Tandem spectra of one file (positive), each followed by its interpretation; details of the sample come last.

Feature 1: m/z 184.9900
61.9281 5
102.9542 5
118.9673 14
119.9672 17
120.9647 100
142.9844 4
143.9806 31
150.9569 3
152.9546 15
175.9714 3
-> Likely inorganic or metal-containing ion. RT 642 s.

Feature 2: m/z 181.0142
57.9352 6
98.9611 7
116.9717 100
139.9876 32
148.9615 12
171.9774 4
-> Likely inorganic or metal-containing ion. RT 623 s.

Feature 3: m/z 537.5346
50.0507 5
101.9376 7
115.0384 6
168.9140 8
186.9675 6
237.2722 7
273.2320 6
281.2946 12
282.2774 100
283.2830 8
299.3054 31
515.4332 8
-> The ion is C34H69N2O2+. RT 626 s.

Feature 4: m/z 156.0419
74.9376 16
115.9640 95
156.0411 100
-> Likely inorganic or metal-containing ion. This scan alone may not settle the call. RT 641 s.

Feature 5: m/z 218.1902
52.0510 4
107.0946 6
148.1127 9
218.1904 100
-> The ion is C15H24N+. This scan alone may not settle the call. RT 633 s.

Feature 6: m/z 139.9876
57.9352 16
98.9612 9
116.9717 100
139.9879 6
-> Likely inorganic or metal-containing ion. RT 625 s.

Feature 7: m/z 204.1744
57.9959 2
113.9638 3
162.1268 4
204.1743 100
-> Ion formula probably C14H22N+. RT 639 s.

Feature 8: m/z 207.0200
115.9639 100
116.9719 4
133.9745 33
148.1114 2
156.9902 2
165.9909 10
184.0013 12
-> Likely inorganic or metal-containing ion. This scan alone may not settle the call. RT 624 s.

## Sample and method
Organism or sample type: Rattus
Acquired on: Q Exactive
Preparation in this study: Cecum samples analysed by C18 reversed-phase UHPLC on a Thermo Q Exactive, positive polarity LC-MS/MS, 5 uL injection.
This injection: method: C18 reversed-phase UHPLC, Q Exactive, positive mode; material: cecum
Project: SEED - Rat Cecum
